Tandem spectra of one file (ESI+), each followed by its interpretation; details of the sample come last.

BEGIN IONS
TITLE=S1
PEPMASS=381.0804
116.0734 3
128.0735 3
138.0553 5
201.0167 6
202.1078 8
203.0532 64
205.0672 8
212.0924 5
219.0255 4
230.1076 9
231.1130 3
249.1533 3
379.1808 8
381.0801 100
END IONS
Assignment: Composition C15H18NaO10+; not identified further. A better scan would help confirm this. tR 0.2 min.
Fragment ions: 201.0167 C9H6NaO4+; 203.0532 C6H12NaO6+; 381.0801 precursor

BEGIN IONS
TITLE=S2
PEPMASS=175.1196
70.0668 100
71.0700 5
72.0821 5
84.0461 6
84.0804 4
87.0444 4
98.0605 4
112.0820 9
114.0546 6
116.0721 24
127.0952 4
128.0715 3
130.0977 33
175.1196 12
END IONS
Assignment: [M+H]+ of C6H14N4O2, probably Arginine, NC(N)=NCCCC(N)C(=O)O. Much of the strong signal is not assigned to this ion. tR 0.3 min.

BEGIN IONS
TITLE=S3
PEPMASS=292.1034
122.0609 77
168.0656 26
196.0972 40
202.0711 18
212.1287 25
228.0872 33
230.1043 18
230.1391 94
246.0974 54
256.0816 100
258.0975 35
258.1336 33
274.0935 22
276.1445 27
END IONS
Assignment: Likely formula C11H17NO8 ([M+H]+, ion C11H18NO8+). tR 0.4 min.
Fragment ions: 122.0609 C7H8NO+; 168.0656 C8H10NO3+; 196.0972 C10H14NO3+ (CH4O5 lost); 202.0711 C8H12NO5+ (C3H6O3 lost); 228.0872 C10H14NO5+ (CH2O2 + H2O lost); 246.0974 C10H16NO6+ (CH2O2 lost); 256.0816 C11H14NO6+ (2 H2O lost); 274.0935 C11H16NO7+ (H2O lost)

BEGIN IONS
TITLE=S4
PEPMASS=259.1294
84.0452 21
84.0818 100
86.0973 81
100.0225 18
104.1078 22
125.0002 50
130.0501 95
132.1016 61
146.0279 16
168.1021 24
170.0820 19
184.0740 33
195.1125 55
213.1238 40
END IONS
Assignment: Mass differences fit CH2O2 to 213.1238, CH2O2 + H2O to 195.1125. By mass alone: 170.0820 C8H12NO3+, 130.0501 C5H8NO3+, 104.1078 C5H14NO+, 86.0973 C5H12N+, 84.0452 C4H6NO+. Commonly read as 104.1078 (choline), 84.0452 (glutamate or glutamine fragment), though other structures fit. Formula: undetermined. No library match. tR 0.4 min.

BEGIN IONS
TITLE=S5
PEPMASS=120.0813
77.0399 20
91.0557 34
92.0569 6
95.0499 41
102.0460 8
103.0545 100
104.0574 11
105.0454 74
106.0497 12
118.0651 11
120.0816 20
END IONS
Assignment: Tentative composition C8H10N+. Possibly formed in the source. tR 0.5 min.

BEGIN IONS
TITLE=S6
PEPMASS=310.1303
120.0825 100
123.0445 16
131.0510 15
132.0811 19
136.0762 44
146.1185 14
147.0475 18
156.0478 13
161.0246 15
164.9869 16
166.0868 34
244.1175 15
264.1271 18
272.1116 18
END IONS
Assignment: Composition C15H20NO6+; not identified further. A better scan would help confirm this. tR 0.6 min.

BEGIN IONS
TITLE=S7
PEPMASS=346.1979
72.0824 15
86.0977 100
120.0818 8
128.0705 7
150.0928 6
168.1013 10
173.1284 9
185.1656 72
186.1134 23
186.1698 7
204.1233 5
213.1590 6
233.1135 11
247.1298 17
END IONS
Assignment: [M+H]+ of C15H27N3O6; a weak lead is Leu-Asp-Val, CC(C)CC(N)C(=O)NC(CC(=O)O)C(=O)NC(C(=O)O)C(C)C or something close to it. tR 0.6 min.
Fragment ions: 86.0977 C5H12N+; 120.0818 C8H10N+; 128.0705 C6H10NO2+; 150.0928 C9H12NO+; 173.1284 C8H17N2O2+; 185.1656 C10H21N2O+; 186.1134 C9H16NO3+; 204.1233 C9H18NO4+; 233.1135 C9H17N2O5+; 247.1298 C10H19N2O5+ (C5H9NO lost)

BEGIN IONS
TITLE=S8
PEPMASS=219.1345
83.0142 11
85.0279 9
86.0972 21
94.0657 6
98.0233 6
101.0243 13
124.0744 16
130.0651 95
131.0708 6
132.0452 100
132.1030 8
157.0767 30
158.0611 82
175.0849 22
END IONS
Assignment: Composition C9H19N2O4+; not identified further. Much of the strong signal is not assigned to this ion. tR 0.6 min.

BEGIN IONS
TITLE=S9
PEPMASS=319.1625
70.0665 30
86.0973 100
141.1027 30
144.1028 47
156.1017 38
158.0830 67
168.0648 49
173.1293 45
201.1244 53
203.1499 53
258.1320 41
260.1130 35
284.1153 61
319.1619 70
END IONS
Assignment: By mass alone: 173.1293 C8H17N2O2+, 144.1028 C7H14NO2+, 141.1027 C7H13N2O+, 86.0973 C5H12N+. Commonly read as 86.0973 (leucine or isoleucine immonium), though other structures fit. Formula: undetermined. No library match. tR 0.6 min.

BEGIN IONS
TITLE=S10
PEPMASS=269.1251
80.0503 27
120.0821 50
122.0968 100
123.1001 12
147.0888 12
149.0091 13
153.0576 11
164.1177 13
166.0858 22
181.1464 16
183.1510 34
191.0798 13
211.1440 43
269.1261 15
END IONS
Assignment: By mass alone: 122.0968 C8H12N+, 80.0503 C5H6N+. Formula: undetermined. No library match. tR 0.8 min.

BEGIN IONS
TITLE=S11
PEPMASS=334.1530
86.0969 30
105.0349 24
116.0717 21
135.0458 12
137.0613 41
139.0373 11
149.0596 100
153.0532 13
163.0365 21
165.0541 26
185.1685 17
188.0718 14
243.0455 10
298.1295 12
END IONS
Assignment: By mass alone: 86.0969 C5H12N+. Commonly read as 86.0969 (leucine or isoleucine immonium), though other structures fit. Formula: undetermined. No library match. tR 0.8 min.

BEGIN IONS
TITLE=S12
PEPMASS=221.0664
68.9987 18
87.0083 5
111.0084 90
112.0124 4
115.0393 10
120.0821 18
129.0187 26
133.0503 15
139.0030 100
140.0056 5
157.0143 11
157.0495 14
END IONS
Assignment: Mass differences fit CH2O2 + H2O to 157.0495. Candidate ion formulas, none certain: C8H13O7+, score 0.83. Top candidate: [M+H]+ of C8H12O7. If C8H13O7+: peaks explained: 157.0495 C7H9O4+, 157.0143 C6H5O5+, 133.0503 C5H9O4+, 129.0187 C5H5O4+, 115.0393 C5H7O3+, 111.0084 C5H3O3+, 87.0083 C3H3O3+. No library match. tR 0.9 min.

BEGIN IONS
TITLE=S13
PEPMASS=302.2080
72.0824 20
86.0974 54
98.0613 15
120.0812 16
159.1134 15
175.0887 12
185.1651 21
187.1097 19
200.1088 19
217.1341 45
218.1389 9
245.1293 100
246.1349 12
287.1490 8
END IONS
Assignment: Tentative composition C14H28N3O4+. tR 0.9 min.

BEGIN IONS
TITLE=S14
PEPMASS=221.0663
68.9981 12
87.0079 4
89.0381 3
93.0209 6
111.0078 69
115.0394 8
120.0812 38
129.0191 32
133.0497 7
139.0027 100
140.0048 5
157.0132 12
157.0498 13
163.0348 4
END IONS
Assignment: Mass differences fit CH2O2 + H2O to 157.0498. By mass alone: 129.0191 C5H5O4+, 115.0394 C5H7O3+. Formula: undetermined. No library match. tR 0.9 min.

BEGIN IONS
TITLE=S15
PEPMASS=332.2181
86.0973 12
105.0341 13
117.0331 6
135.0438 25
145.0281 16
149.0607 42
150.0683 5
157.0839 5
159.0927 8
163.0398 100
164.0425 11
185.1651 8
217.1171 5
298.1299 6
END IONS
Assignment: Tentative composition C15H30N3O5+. tR 1.0 min.
Fragment ions: 86.0973 C5H12N+; 105.0341 C7H5O+; 117.0331 C8H5O+; 135.0438 C8H7O2+; 145.0281 C9H5O2+; 149.0607 C9H9O2+; 159.0927 C10H11N2+; 163.0398 C9H7O3+; 185.1651 C10H21N2O+

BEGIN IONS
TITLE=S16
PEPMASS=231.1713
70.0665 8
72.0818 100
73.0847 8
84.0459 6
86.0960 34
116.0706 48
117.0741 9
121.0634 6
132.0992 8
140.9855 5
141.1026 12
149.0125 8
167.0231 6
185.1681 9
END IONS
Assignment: Tentative composition C11H23N2O3+. The call may need more than this one scan. tR 1.3 min.
Fragment ions: 72.0818 C4H10N+; 86.0960 C5H12N+; 116.0706 C5H10NO2+; 141.1026 C7H13N2O+ (C4H10O2 lost)

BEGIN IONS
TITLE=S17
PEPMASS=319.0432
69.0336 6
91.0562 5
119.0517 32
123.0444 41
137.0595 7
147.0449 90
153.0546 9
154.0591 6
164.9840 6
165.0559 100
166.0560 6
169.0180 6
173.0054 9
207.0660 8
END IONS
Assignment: Tentative composition C13H12NaO8+. tR 1.4 min.
Chance of each structure for C13H12O8 [M+Na]+: Coutaric acid, O=C(C=Cc1ccc(O)cc1)OC(C(=O)O)C(O)C(=O)O 0.39; other 0.61
Fragment ions: 69.0336 C4H5O+; 123.0444 C7H7O2+; 137.0595 C8H9O2+; 147.0449 C9H7O2+; 153.0546 C8H9O3+; 165.0559 C9H9O3+; 173.0054 C4H6NaO6+; 207.0660 C11H11O4+

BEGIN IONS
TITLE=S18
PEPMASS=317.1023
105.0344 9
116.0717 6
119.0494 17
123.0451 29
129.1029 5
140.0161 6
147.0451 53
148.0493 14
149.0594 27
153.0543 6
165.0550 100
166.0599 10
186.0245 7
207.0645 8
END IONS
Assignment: Tentative composition C17H17O6+. A better scan would help confirm this. tR 1.5 min.
Fragment ions: 105.0344 C7H5O+; 119.0494 C8H7O+; 123.0451 C7H7O2+; 147.0451 C9H7O2+; 149.0594 C9H9O2+; 153.0543 C8H9O3+; 165.0550 C9H9O3+

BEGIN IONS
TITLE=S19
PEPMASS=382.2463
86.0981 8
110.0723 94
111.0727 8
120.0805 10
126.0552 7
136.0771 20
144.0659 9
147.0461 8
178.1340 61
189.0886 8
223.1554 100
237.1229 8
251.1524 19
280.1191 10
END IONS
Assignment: [M+H]+ of C18H31N5O4; a weak lead is CCC(C)C(NC(=O)C(NC(=O)C(N)Cc1cnc[nH]1)C(C)CC)C(=O)O or something close to it. Class: Polypeptides. tR 1.6 min.
Chance of each structure for C18H31N5O4 [M+H]+: CC(C)CC(NC(=O)C(CC(C)C)NC(=O)C(N)Cc1cnc[nH]1)C(=O)O 0.16; CCC(C)C(NC(=O)C(CC(C)C)NC(=O)C(N)Cc1cnc[nH]1)C(=O)O 0.08; CCC(C)C(NC(=O)C(NC(=O)C(N)Cc1cnc[nH]1)C(C)CC)C(=O)O 0.08; CCC(C)C(NC(=O)C(N)Cc1cnc[nH]1)C(=O)NC(CC(C)C)C(=O)O 0.06; other 0.62
Fragment ions: 110.0723 C5H8N3+; 120.0805 C8H10N+; 126.0552 C6H8NO2+; 136.0771 C8H10NO+; 144.0659 C6H10NO3+; 178.1340 C10H16N3+; 189.0886 C7H13N2O4+; 223.1554 C11H19N4O+; 251.1524 C14H21NO3+•

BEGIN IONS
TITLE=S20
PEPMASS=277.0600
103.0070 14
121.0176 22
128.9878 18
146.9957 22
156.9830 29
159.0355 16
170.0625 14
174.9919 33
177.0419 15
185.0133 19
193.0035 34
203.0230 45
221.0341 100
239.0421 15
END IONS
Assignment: Likely metal adduct ion. tR 1.6 min.

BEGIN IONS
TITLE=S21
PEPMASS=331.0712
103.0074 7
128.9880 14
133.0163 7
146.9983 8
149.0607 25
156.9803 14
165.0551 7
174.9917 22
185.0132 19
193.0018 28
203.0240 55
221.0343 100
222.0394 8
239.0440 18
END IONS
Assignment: Likely calcium adduct ion: CaC12H19O8+. tR 1.6 min.

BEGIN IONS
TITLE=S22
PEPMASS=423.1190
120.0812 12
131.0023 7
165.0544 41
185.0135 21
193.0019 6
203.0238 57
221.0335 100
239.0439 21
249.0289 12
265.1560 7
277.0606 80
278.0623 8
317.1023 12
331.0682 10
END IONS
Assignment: Mass differences fit C6H10O4 to 277.0606. By mass alone: 120.0812 C8H10N+. Candidate ion formulas, none certain: C14H23N4O9S+, score 0.09. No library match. tR 1.7 min.

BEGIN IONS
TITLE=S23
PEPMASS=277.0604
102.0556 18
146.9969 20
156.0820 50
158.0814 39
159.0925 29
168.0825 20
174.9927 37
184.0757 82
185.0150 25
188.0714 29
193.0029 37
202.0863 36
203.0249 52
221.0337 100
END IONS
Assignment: Likely metal adduct ion. A better scan would help confirm this. tR 1.7 min.

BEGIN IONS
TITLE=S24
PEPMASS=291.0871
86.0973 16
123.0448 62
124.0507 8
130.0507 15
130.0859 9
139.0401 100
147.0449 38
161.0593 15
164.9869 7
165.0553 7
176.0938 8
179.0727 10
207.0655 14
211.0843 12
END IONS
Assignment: By mass alone: 139.0401 C7H7O3+, 130.0507 C5H8NO3+, 123.0448 C7H7O2+, 86.0973 C5H12N+. Commonly read as 86.0973 (leucine or isoleucine immonium), though other structures fit. Formula: undetermined. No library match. tR 1.7 min.

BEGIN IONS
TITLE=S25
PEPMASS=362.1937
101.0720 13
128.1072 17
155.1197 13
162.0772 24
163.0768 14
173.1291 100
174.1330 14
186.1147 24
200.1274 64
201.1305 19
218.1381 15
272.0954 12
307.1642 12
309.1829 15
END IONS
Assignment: By mass alone: 173.1291 C8H17N2O2+, 128.1072 C7H14NO+. Formula: undetermined. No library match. tR 1.7 min.

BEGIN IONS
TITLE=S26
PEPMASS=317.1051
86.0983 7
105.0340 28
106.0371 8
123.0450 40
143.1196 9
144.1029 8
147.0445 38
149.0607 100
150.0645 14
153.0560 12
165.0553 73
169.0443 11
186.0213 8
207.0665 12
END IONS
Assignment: By mass alone: 123.0450 C7H7O2+. Formula: undetermined. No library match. tR 1.8 min.

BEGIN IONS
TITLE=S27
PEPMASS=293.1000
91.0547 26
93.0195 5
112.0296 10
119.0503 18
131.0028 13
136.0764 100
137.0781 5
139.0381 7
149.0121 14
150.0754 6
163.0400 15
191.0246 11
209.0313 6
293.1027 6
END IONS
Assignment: By mass alone: 136.0764 C8H10NO+, 91.0547 C7H7+. Commonly read as 136.0764 (tyrosine immonium), 91.0547 (benzyl or tropylium), though other structures fit. Formula: undetermined. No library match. tR 2.1 min.

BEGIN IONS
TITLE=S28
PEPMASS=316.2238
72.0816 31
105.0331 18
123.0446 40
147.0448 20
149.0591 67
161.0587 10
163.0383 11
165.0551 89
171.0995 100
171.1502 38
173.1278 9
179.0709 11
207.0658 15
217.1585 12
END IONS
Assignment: Tentative composition C15H30N3O4+. The call may need more than this one scan. tR 2.1 min.
Fragment ions: 72.0816 C4H10N+; 105.0331 C7H5O+; 123.0446 C7H7O2+; 147.0448 C9H7O2+; 149.0591 C7H7N3O+•; 165.0551 C9H9O3+; 171.1502 C9H19N2O+; 217.1585 C13H19N3+•

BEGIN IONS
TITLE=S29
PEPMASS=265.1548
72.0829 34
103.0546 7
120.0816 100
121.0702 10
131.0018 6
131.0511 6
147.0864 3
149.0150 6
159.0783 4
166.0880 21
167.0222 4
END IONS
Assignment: By mass alone: 120.0816 C8H10N+, 103.0546 C8H7+. Commonly read as 120.0816 (phenylalanine immonium), though other structures fit. Formula: undetermined. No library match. tR 2.2 min.

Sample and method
Source given for the study: food metagenome
Mass spectrometer: maXis
Preparation in this study: Standard global foodomics ethanol extraction; C18 reversed-phase UHPLC; Bruker maXis Impact QTOF, positive polarity LC-MS/MS.
Sample metadata: method: C18 RP-UHPLC, positive mode, Bruker maXis Impact; material: Lorimar 2015 Vineyard Blend (42% Grenache Blanc, 33% Viognier,25% Roussanne)-13.7% ABV; extract: ethanol extraction; beverage category: white wine
Project: GFOP beverage
